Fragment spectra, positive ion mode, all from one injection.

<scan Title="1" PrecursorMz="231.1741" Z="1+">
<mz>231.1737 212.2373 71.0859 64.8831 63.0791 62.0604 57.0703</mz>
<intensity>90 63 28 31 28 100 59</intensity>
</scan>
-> Composition C16H23O+; not identified further. This scan alone may not settle the call. It comes off at 301 s.

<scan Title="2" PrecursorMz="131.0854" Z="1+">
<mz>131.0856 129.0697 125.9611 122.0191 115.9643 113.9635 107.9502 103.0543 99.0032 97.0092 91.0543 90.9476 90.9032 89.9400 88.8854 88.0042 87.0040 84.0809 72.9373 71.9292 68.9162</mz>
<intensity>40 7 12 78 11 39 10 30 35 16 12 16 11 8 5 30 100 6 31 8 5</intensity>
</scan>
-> Tentative composition C10H11+. Some main peaks are unassigned, so the spectrum may be mixed. It comes off at 307 s.

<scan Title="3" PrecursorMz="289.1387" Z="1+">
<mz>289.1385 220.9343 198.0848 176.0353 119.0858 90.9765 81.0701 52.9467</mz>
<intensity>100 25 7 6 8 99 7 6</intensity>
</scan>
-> Low-mass fragments fit 119.0858 C9H11+, 81.0701 C6H9+. Formula: undetermined. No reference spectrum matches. It comes off at 322 s.

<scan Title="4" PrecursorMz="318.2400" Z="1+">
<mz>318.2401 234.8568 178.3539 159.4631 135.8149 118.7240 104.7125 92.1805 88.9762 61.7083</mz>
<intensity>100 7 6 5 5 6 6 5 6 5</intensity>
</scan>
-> Composition C18H33NNaO2+; not identified further. Another ion of the same compound would help confirm this. It comes off at 374 s.

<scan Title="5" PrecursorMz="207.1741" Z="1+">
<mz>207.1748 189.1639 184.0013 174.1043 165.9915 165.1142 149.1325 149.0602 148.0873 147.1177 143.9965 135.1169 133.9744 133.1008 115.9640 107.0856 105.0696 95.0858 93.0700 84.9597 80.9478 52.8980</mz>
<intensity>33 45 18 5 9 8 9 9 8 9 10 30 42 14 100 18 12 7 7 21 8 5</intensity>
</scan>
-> Tentative composition C14H23O+. Some main peaks are unassigned, so the spectrum may be mixed. It comes off at 442 s.

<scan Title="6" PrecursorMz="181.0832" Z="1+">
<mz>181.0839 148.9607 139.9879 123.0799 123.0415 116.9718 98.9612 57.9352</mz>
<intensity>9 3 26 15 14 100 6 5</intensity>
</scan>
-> Tentative composition C8H14NaO3+. Possibly formed in the source. Some main peaks are unassigned, so the spectrum may be mixed. It comes off at 548 s.

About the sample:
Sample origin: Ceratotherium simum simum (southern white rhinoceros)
Instrument: Q Exactive
Sample: setting: zoo; method: C18 reverse phase, positive ESI, Q Exactive; material: feces; extract: methanol-water (1:1); latitude and longitude as deposited: 32.88 N, 117.23 W; health: healthy; sex: female
Data set: SD Zoo - Rhino fecal samples 2019
